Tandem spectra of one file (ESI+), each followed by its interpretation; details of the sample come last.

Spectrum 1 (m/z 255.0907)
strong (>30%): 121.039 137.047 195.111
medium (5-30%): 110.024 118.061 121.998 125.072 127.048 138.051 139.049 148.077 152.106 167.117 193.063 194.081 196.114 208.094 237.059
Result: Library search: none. No confident formula. By mass alone: 110.024 C5H4NO2+. Retention 0.4 min.

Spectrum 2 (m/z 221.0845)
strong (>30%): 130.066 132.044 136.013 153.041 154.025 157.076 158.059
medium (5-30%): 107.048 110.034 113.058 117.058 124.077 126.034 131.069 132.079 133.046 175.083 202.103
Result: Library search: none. No confident formula. By mass alone: 157.076 C10H9N2+, 130.066 C9H8N+. Retention 0.5 min.

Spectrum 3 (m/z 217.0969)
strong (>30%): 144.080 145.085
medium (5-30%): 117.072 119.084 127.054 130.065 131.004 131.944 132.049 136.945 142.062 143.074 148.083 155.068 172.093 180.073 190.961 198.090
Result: Likely formula C12H12N2O2 ([M+H]+, ion C12H13N2O2+). Retention 1.4 min.
Structure candidates for C12H12N2O2 [M+H]+, most likely first: 0.15 N-[2-(1H-indol-3-yl)ethyl]-2-oxoacetamide, O=CC(=O)NCCc1c[nH]c2ccccc12; 0.85 something else
Peaks: 127.054 = C10H7+; 130.065 = C9H8N+; 143.074 = C10H9N+•; 144.080 = C10H10N+

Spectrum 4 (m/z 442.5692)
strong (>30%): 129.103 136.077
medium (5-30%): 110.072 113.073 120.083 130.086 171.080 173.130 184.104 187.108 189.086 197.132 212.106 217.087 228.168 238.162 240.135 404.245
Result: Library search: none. No confident formula. Retention 2.9 min.

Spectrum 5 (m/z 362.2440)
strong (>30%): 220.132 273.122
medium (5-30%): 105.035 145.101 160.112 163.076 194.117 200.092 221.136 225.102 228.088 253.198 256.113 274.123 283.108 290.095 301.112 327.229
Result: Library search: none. No confident formula. By mass alone: 160.112 C11H14N+, 145.101 C11H13+. Retention 3.7 min.

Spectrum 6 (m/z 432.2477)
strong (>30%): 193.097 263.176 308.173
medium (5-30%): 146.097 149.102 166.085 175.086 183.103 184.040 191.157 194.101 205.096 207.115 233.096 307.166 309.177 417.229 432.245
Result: Ion formula probably C23H34N3O5+. This ion alone may not settle the call. Retention 3.7 min.
Peaks: 146.097 = C10H12N+; 175.086 = C10H11N2O+; 184.040 = C11H6NO2+; 193.097 = C10H13N2O2+; 233.096 = C17H13O+; 263.176 = C15H23N2O2+; 307.166 = C16H23N2O4+; 308.173 = C16H24N2O4+•; 432.245 = C23H34N3O5+ precursor

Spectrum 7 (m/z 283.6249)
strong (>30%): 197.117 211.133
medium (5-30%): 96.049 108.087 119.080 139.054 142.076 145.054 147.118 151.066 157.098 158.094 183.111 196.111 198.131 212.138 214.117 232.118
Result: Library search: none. No confident formula. Retention 4.2 min.

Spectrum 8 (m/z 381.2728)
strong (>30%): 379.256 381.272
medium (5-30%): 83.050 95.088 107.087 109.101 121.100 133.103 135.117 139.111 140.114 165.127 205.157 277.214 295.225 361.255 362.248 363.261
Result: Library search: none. No confident formula. By mass alone: 165.127 C11H17O+, 135.117 C10H15+, 109.101 C8H13+. Retention 4.6 min.

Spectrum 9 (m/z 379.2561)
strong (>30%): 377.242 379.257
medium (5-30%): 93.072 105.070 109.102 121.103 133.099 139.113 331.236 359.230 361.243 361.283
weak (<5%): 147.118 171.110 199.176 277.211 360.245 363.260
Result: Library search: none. No confident formula. By mass alone: 109.102 C8H13+, 105.070 C8H9+. Retention 4.6 min.

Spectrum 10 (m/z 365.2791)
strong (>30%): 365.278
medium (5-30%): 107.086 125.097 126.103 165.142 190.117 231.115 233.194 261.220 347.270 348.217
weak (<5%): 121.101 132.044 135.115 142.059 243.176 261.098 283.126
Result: Ion formula probably C21H37N2O3+. Retention 5.0 min.

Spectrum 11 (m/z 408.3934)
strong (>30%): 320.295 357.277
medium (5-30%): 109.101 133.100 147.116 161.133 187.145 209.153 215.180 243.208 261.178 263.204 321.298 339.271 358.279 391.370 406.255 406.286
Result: Likely formula C25H49N3O ([M+H]+, ion C25H50N3O+). Retention 5.5 min.
Peaks: 109.101 = C8H13+; 133.100 = C10H13+; 161.133 = C12H17+; 215.180 = C16H23+; 320.295 = C21H38NO+; 391.370 = C25H47N2O+

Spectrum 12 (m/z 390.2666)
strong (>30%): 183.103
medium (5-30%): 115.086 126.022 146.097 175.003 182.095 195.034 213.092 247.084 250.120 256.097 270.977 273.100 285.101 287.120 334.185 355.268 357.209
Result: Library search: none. No confident formula. By mass alone: 146.097 C10H12N+, 115.086 C5H11N2O+. Retention 5.9 min.

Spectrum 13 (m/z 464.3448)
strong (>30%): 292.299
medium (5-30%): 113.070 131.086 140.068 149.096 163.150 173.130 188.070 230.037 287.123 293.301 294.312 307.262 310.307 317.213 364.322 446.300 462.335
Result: Likely formula C26H45N3O4 ([M+H]+, ion C26H46N3O4+). A better scan would help confirm this. Retention 6.8 min.
Peaks: 131.086 = C10H11+; 149.096 = C10H13O+; 292.299 = C20H38N+; 364.322 = C23H42NO2+

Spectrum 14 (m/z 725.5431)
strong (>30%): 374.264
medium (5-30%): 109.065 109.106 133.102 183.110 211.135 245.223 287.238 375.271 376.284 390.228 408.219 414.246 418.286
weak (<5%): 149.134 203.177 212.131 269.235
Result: Ion formula probably C42H74N2NaO6+. This ion alone may not settle the call. Retention 7.4 min.

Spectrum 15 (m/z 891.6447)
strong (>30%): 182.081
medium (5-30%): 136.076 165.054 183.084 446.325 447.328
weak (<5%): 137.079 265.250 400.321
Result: Tentatively the lipid FA 18:1 amide of tyrosine (C27H43NO4, [2M+H]+). This ion alone may not settle the call. Retention 7.6 min.
Peaks: 136.076 = C8H10NO+; 165.054 = C9H9O3+; 182.081 = C9H12NO3+; 446.325 = C27H44NO4+

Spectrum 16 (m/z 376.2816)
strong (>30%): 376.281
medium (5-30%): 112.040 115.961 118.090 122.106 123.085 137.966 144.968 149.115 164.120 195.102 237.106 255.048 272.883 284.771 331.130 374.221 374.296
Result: Ion formula probably C21H39NNaO3+. This ion alone may not settle the call. Retention 7.8 min.

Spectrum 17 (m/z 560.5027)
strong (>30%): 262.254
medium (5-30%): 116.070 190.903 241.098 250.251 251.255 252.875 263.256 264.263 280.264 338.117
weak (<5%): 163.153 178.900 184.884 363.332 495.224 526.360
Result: Tentatively the lipid Cer 36:4;O2 (C36H65NO3, [M+H]+). A better scan would help confirm this. Retention 9.7 min.
Peaks: 116.070 = C5H10NO2+; 262.254 = C18H32N+; 280.264 = C18H34NO+

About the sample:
Source: Mus musculus
Instrument: impact
This injection: extract: methanol-water (1:1); method: C18 RP-UHPLC, Bruker Maxis Impact, positive ESI; health: healthy; material: caecum tissue
Data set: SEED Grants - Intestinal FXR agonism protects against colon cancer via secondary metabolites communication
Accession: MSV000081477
